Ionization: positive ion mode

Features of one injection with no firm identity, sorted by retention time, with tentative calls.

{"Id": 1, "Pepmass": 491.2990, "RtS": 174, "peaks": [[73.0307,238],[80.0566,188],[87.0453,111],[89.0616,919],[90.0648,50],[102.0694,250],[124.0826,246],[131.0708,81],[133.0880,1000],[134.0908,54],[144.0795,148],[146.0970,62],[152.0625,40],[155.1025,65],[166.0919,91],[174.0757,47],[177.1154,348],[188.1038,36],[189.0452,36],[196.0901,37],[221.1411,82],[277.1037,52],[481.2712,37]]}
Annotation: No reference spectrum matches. No formula scored well. Fragments with one fitting formula: 146.0970 C10H12N+, 131.0708 C6H11O3+.

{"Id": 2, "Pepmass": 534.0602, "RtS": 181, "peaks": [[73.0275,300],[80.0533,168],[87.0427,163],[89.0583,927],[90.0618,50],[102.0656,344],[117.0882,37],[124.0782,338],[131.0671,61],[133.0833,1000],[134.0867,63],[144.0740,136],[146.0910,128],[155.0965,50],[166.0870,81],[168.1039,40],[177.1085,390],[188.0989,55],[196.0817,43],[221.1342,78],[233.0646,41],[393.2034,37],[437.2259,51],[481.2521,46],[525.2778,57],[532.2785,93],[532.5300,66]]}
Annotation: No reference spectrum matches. No formula scored well. Fragments with one fitting formula: 166.0870 C9H12NO2+, 102.0656 C3H8N3O+.

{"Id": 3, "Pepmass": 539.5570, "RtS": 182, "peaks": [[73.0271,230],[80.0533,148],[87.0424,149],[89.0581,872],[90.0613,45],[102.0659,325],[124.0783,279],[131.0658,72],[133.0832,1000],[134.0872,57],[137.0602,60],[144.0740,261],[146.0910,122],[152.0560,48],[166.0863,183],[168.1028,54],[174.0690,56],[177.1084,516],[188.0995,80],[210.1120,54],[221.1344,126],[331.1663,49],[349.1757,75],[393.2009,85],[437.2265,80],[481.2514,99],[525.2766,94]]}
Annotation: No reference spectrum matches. No formula scored well. Fragments with one fitting formula: 137.0602 C8H9O2+, 102.0659 C3H8N3O+.

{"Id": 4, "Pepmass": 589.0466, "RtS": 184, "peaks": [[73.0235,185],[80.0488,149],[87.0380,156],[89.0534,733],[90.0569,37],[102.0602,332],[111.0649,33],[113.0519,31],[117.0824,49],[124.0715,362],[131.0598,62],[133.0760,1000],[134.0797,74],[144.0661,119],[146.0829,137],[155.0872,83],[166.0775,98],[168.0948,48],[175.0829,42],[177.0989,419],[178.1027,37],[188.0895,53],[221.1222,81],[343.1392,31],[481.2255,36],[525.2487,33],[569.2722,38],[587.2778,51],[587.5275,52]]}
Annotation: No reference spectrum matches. No formula scored well. Fragments with one fitting formula: 144.0661 C6H10NO3+, 133.0760 C8H9N2+, 131.0598 C8H7N2+.

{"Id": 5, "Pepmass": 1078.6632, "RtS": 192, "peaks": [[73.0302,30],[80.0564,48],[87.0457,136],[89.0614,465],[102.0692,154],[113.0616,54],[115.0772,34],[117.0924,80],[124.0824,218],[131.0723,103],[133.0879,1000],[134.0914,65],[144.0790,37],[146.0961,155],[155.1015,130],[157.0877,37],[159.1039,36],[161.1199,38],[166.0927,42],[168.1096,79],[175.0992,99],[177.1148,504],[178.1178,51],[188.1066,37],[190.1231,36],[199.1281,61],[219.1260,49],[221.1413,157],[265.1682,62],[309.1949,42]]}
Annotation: Best ion formula, uncertain: C47H100NO25+. (p = 0.52).
Assigned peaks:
221.1413 C13H19NO2+•
177.1148 C11H15NO+•

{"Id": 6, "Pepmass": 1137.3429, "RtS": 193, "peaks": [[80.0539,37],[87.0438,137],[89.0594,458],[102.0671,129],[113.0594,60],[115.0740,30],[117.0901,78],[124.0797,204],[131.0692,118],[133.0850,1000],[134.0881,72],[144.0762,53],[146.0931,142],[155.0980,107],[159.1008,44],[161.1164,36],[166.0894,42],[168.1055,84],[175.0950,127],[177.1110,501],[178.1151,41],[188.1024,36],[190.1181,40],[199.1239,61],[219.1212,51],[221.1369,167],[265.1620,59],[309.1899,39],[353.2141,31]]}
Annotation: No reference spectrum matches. No formula scored well. Fragments with one fitting formula: 144.0762 C5H10N3O2+, 89.0594 C4H9O2+, 87.0438 C4H7O2+. Possible markers: 89.0594 (polyethylene glycol unit).

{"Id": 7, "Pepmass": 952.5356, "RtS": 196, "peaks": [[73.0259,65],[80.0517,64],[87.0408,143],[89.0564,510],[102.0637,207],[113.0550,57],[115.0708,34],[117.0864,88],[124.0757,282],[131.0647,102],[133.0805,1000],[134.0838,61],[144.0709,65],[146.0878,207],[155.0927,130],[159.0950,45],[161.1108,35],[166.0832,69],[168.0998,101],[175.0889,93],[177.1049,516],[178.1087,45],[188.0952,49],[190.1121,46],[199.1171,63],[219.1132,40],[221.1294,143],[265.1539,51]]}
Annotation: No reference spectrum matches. No formula scored well. Fragments with one fitting formula: 155.0927 C6H11N4O+, 124.0757 C7H10NO+.

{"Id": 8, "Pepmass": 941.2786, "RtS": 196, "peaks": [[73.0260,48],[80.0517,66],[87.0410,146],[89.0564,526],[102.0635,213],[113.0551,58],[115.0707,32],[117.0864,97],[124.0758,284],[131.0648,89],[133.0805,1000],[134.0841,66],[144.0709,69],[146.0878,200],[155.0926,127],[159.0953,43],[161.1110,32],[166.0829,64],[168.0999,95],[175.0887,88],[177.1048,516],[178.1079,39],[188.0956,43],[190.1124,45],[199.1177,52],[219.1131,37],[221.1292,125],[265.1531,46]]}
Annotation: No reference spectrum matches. No formula scored well. Fragments with one fitting formula: 155.0926 C6H11N4O+, 124.0758 C7H10NO+.

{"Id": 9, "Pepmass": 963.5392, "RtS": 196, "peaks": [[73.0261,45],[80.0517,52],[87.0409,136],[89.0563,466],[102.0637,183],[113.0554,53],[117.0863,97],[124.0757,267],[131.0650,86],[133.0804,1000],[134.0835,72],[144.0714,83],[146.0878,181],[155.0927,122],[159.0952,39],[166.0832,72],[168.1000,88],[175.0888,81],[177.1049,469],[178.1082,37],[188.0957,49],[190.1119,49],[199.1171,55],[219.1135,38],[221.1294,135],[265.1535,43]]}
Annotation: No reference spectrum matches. No formula scored well. Fragments with one fitting formula: 155.0927 C6H11N4O+, 124.0757 C7H10NO+.

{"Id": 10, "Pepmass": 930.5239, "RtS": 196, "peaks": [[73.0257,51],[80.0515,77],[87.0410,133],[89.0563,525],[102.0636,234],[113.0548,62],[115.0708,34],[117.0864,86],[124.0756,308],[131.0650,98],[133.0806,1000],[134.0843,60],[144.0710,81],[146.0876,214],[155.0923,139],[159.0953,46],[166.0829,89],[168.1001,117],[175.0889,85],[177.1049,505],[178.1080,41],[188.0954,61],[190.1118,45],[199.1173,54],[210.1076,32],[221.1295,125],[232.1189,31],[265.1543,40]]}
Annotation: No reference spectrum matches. No formula scored well. Fragments with one fitting formula: 155.0923 C6H11N4O+, 124.0756 C7H10NO+.

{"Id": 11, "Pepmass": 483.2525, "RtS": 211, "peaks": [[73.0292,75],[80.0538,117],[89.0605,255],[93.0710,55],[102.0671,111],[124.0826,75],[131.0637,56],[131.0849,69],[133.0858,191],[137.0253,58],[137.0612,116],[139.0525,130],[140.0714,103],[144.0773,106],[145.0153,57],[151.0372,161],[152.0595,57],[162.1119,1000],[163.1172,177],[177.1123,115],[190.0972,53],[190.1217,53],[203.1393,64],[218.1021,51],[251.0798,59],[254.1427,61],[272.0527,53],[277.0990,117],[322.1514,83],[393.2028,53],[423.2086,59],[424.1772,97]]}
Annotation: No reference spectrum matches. No formula scored well. Fragments with one fitting formula: 140.0714 C7H10NO2+, 131.0849 C10H11+, 73.0292 C3H5O2+.

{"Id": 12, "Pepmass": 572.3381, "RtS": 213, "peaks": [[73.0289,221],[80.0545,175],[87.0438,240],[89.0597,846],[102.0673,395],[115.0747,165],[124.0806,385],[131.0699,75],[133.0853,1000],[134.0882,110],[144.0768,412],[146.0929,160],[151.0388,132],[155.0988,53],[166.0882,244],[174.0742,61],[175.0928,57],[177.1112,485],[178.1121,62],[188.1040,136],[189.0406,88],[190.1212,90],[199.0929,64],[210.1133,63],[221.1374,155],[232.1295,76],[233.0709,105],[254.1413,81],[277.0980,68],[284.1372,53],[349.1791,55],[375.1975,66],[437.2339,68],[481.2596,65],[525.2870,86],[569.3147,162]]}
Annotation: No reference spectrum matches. No formula scored well. Fragments with one fitting formula: 144.0768 C5H10N3O2+, 89.0597 C4H9O2+, 87.0438 C4H7O2+, 73.0289 C3H5O2+. Possible markers: 89.0597 (polyethylene glycol unit).

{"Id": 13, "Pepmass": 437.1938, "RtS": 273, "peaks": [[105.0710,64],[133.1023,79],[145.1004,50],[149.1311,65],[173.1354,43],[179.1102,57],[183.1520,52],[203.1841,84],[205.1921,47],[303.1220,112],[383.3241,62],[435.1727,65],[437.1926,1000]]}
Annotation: Tentatively Eplerenone, COC(=O)C1CC2=CC(=O)CCC2(C)C23OC2CC2(C)C(CCC24CCC(=O)O4)C13 or a related isomer (C24H30O6, [M+Na]+).

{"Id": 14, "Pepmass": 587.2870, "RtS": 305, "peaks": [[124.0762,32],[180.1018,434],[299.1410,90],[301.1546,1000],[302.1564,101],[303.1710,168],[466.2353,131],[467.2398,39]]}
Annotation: Best ion formula, uncertain: C33H39N4O6+. (p = 0.77).
Assigned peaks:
303.1710 C17H23N2O3+
301.1546 C17H21N2O3+
180.1018 C10H14NO2+
Ranked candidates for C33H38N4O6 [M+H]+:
0.13 CC=C1C(=Cc2[nH]c(C=c3[nH]c(=CC4=NC(=O)C(CC)=C4C)c(C)c3CCC(=O)O)c(CCC(=O)O)c2C)N=C(O)C1C
0.08 C=Cc1c(CC2=NC(=O)C(CCC(=O)O)=C2C)[nH]c(Cc2[nH]c(CC3=NC(=O)C(CCC(=O)O)=C3C)c(C)c2CC)c1C
0.04 CCC1=C(C)C(=O)NC1=CC1=NC(=Cc2[nH]c(C=C3NC(=O)C(C)=C3CC)c(C)c2CCC(=O)O)C(CCC(=O)O)=C1C
0.04 C=CC1=C(C)C(CC2=NC(=Cc3[nH]c(C=C4NC(=O)C(C)C4=CC)c(C)c3CCC(=O)O)C(CCC(=O)O)=C2C)NC1=O
0.71 none of these

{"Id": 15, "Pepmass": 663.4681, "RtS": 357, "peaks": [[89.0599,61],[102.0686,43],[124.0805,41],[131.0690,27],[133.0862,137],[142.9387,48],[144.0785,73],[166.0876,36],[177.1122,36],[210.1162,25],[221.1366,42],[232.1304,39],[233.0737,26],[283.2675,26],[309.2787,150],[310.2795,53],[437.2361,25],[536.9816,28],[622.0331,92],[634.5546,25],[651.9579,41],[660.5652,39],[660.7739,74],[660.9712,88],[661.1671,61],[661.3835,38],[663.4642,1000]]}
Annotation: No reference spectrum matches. No formula scored well. Fragments with one fitting formula: 133.0862 C6H13O3+, 89.0599 C4H9O2+. Possible markers: 133.0862 (polyethylene glycol unit), 89.0599 (polyethylene glycol unit).
